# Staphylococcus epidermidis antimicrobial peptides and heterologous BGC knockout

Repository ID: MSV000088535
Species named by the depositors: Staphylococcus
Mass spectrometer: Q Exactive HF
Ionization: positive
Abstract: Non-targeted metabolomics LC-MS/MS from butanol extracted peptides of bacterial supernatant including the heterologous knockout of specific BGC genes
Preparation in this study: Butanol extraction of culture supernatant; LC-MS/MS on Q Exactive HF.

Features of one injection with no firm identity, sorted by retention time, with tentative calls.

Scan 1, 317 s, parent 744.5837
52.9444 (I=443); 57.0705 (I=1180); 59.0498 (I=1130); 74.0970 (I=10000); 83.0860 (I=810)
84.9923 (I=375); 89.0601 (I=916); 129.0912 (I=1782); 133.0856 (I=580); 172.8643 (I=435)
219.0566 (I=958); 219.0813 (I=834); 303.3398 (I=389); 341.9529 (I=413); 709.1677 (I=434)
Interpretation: Best ion formula, uncertain: C38H82NO12+. A better scan would help confirm this. (p = 0.84).
Assigned peaks: 219.0813 C16H11O+ | 133.0856 C6H13O3+ | 129.0912 C7H13O2+ | 89.0601 C4H9O2+ | 83.0860 C6H11+ | 59.0498 C3H7O+ | 57.0705 C4H9+

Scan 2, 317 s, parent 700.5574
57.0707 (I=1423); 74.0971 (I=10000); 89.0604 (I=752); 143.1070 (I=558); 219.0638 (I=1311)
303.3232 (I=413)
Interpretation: Small ions: 143.1070 C8H15O2+, 89.0604 C4H9O2+, 74.0971 C4H12N+.

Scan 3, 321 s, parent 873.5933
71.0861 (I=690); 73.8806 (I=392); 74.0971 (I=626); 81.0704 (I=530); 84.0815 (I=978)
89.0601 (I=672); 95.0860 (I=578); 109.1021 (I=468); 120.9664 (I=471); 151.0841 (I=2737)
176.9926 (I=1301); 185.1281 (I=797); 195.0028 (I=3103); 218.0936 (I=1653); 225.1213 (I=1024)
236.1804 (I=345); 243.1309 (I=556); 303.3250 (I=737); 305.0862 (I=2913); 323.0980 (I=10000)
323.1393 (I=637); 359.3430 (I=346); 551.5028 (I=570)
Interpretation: Likely formula C44H87N2O11P ([M+Na]+, ion C44H87N2NaO11P+).

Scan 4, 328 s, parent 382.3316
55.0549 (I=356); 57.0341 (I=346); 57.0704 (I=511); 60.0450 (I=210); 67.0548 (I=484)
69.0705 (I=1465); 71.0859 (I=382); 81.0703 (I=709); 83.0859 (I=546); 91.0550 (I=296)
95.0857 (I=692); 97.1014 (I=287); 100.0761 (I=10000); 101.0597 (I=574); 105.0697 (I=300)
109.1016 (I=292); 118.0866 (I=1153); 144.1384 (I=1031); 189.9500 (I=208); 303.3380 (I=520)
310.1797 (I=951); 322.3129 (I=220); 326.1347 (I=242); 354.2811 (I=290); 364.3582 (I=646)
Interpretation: Tentatively the lipid FA 18:1 amide of valine (C23H43NO3, [M+H]+). (p = 0.64).
Assigned peaks: 144.1384 C8H18NO+ | 118.0866 C5H12NO2+ | 101.0597 C5H9O2+ | 100.0761 C5H10NO+ | 95.0857 C7H11+ | 83.0859 C6H11+ | 81.0703 C6H9+ | 69.0705 C5H9+ | 67.0548 C5H7+ | 57.0704 C4H9+

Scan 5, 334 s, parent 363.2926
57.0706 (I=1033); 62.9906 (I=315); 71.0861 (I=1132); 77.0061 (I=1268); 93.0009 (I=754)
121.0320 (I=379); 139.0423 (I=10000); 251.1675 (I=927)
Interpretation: Formula candidates: C20H43O3S+ (score 0.31, explains 78%). Small ions: 71.0861 C5H11+.

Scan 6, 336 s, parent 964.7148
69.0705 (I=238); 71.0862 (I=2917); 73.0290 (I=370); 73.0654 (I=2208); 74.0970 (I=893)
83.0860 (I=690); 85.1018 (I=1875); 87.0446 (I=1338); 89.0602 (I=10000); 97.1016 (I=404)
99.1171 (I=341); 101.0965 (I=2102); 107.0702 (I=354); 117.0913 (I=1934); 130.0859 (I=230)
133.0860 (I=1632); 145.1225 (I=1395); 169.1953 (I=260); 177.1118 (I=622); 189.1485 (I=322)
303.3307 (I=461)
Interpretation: Likely formula C48H98O17 ([M+NH4]+, ion C48H102NO17+). A better scan would help confirm this. (p = 0.90).
Assigned peaks: 177.1118 C8H17O4+ | 145.1225 C8H17O2+ | 133.0860 C6H13O3+ | 117.0913 C6H13O2+ | 101.0965 C6H13O+ | 97.1016 C7H13+ | 89.0602 C4H9O2+ | 87.0446 C4H7O2+ | 85.1018 C6H13+ | 83.0860 C6H11+ | 73.0654 C4H9O+ | 71.0862 C5H11+
Ranked candidates for C48H98O17 [M+NH4]+: CCCCCCCCCCCCCCCCOCCOCCOCCOCCOCCOCCOCCOCCOCCOCCOCCOCCOCCOCCOCCOCCO 0.30 | something else 0.70

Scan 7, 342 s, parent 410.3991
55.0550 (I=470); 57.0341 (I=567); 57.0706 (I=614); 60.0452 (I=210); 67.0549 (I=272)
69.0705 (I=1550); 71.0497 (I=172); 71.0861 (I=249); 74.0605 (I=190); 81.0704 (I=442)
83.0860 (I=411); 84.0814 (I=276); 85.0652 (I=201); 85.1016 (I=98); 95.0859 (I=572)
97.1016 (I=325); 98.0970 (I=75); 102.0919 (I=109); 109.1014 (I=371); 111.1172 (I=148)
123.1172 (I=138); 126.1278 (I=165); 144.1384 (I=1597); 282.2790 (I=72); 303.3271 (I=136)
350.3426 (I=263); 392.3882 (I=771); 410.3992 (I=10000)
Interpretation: Likely formula C26H51NO2 ([M+H]+, ion C26H52NO2+). (p = 0.85).
Assigned peaks: 410.3992 C26H52NO2+ precursor | 350.3426 C23H44NO+ loss of C3H8O | 282.2790 C18H36NO+ loss of C8H16O | 144.1384 C8H18NO+ | 126.1278 C8H16N+ | 123.1172 C9H15+ | 111.1172 C8H15+ | 109.1014 C8H13+ | 102.0919 C5H12NO+ | 98.0970 C6H12N+ | 97.1016 C7H13+ | 95.0859 C7H11+ | 85.1016 C6H13+ | 85.0652 C5H9O+ | 84.0814 C5H10N+ | 83.0860 C6H11+ | 81.0704 C6H9+ | 74.0605 C3H8NO+ | 71.0861 C5H11+ | 71.0497 C4H7O+ | 69.0705 C5H9+ | 67.0549 C5H7+ | 60.0452 C2H6NO+ | 57.0706 C4H9+ | 57.0341 C3H5O+ | 55.0550 C4H7+

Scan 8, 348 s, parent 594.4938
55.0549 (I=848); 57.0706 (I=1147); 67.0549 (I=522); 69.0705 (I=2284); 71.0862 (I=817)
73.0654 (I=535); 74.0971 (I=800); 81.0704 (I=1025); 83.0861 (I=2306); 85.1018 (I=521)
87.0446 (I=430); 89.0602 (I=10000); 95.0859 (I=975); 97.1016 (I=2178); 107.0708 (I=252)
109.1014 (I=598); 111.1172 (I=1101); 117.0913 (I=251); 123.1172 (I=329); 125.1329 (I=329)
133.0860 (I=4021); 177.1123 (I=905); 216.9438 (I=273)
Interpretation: [M+NH4]+ of C32H64O8; a weak lead is CCCCCCCCC=CCCCCCCCCOCCOCCOCCOCCOCCOCCOCCO or something close to it. Class: Organooxygen compounds. (p = 0.61).
Assigned peaks: 111.1172 C8H15+ | 109.1014 C8H13+ | 97.1016 C7H13+ | 95.0859 C7H11+ | 87.0446 C4H7O2+ | 85.1018 C6H13+ | 83.0861 C6H11+ | 81.0704 C6H9+ | 73.0654 C4H9O+ | 71.0862 C5H11+ | 69.0705 C5H9+ | 67.0549 C5H7+ | 57.0706 C4H9+ | 55.0549 C4H7+
Ranked candidates for C32H64O8 [M+NH4]+: CCCCCCCCC=CCCCCCCCCOCCOCCOCCOCCOCCOCCOCCO 0.61 | something else 0.39

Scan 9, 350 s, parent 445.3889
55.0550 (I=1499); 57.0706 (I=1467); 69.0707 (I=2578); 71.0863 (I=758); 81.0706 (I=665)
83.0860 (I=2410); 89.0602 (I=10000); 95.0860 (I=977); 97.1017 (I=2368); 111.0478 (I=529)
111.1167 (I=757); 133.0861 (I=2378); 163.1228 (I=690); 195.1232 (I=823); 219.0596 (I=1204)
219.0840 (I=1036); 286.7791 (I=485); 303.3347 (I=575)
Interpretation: [M+H]+ of C26H52O5; a weak lead is 2-[2-[2-(2-octadec-9-enoxyethoxy)ethoxy]ethoxy]ethanol, CCCCCCCCC=CCCCCCCCCOCCOCCOCCOCCO or something close to it. Class: Organooxygen compounds. (p = 0.57).
Assigned peaks: 195.1232 C8H19O5+ | 111.1167 C8H15+ | 97.1017 C7H13+ | 95.0860 C7H11+ | 83.0860 C6H11+ | 81.0706 C6H9+ | 71.0863 C5H11+ | 69.0707 C5H9+ | 57.0706 C4H9+ | 55.0550 C4H7+
Ranked candidates for C26H52O5 [M+H]+: 2-[2-[2-(2-octadec-9-enoxyethoxy)ethoxy]ethoxy]ethanol, CCCCCCCCC=CCCCCCCCCOCCOCCOCCOCCO 0.57 | something else 0.43

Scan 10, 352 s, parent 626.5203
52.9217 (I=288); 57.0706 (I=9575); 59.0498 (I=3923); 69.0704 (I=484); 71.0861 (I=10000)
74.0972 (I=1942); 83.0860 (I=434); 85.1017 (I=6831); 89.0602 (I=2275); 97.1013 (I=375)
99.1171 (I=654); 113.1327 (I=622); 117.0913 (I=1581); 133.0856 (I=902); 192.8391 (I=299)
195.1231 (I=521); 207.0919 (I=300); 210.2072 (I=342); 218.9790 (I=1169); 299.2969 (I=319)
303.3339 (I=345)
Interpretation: [M+NH4]+ of C33H68O9; a weak lead is CCCCCCCCCCCCCCOCC(C)OCC(C)OCC(C)OCCOCCOCCOCCOCCO or something close to it. Class: Organooxygen compounds. (p = 0.51).
Assigned peaks: 195.1231 C8H19O5+ | 117.0913 C6H13O2+ | 113.1327 C8H17+ | 99.1171 C7H15+ | 85.1017 C6H13+ | 83.0860 C6H11+ | 71.0861 C5H11+ | 69.0704 C5H9+ | 59.0498 C3H7O+ | 57.0706 C4H9+

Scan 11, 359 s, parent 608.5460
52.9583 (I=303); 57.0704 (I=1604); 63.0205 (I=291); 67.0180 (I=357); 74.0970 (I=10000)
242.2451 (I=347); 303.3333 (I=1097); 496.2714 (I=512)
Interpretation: Small ions: 74.0970 C4H12N+, 57.0704 C4H9+.

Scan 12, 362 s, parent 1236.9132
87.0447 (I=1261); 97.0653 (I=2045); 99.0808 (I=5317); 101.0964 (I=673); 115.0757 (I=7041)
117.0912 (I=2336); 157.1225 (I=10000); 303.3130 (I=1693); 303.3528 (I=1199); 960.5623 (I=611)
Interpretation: Small ions: 157.1225 C9H17O2+, 117.0912 C6H13O2+, 115.0757 C6H11O2+, 101.0964 C6H13O+, 99.0808 C6H11O+, 97.0653 C6H9O+, 87.0447 C4H7O2+.

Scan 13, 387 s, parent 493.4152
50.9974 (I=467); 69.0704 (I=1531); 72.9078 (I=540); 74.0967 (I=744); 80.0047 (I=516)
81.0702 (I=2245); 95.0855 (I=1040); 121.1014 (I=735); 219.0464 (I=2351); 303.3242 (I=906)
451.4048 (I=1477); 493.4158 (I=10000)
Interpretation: Best ion formula, uncertain: C33H53N2O+. (p = 0.51).
Assigned peaks: 493.4158 C33H53N2O+ precursor | 451.4048 C31H51N2+ loss of C2H2O | 121.1014 C9H13+ | 95.0855 C7H11+ | 81.0702 C6H9+ | 74.0967 C4H12N+ | 69.0704 C5H9+
Ranked candidates for C33H52N2O [M+H]+: CC(C)CCCC(C)C1CCC2C3CC=C4CC(Oc5ccc(N)cc5N)CCC4(C)C3CCC12C 0.13 | something else 0.87

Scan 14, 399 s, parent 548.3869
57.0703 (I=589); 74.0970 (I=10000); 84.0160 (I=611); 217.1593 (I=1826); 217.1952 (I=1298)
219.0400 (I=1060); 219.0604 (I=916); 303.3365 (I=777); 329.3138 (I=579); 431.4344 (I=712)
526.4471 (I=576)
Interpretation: Small ions: 74.0970 C4H12N+, 57.0703 C4H9+.

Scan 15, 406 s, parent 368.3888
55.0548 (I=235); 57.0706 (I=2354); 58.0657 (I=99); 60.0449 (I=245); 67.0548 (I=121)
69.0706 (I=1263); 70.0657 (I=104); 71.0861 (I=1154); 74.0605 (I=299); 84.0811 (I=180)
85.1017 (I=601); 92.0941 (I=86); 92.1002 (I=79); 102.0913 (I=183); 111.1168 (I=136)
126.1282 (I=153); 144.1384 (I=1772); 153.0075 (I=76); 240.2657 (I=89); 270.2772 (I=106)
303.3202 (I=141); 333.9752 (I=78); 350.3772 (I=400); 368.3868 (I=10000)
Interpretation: Small ions: 144.1384 C8H18NO+, 126.1282 C8H16N+, 111.1168 C8H15+, 102.0913 C5H12NO+, 85.1017 C6H13+, 84.0811 C5H10N+, 74.0605 C3H8NO+, 71.0861 C5H11+, 69.0706 C5H9+, 67.0548 C5H7+, 60.0449 C2H6NO+, 55.0548 C4H7+.

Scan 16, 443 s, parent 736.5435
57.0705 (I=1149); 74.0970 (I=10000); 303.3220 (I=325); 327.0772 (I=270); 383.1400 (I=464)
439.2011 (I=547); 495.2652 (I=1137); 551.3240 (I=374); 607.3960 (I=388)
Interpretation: Small ions: 74.0970 C4H12N+, 57.0705 C4H9+.

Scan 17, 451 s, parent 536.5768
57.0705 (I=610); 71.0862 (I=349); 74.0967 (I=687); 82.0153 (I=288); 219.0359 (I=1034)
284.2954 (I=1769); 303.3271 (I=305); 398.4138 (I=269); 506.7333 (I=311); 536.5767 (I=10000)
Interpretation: Small ions: 74.0967 C4H12N+, 71.0862 C5H11+, 57.0705 C4H9+.

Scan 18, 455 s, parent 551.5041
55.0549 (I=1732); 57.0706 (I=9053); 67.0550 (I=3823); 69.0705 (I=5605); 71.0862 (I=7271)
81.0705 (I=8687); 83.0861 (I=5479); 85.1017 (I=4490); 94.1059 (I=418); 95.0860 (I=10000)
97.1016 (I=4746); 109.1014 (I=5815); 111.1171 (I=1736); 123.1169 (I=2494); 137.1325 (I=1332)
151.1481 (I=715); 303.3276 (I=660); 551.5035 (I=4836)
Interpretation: Best ion formula, uncertain: C35H67O4+.
Assigned peaks: 551.5035 C35H67O4+ precursor | 151.1481 C11H19+ | 137.1325 C10H17+ | 123.1169 C9H15+ | 111.1171 C8H15+ | 109.1014 C8H13+ | 97.1016 C7H13+ | 95.0860 C7H11+ | 85.1017 C6H13+ | 83.0861 C6H11+ | 81.0705 C6H9+ | 71.0862 C5H11+ | 69.0705 C5H9+ | 67.0550 C5H7+ | 57.0706 C4H9+ | 55.0549 C4H7+
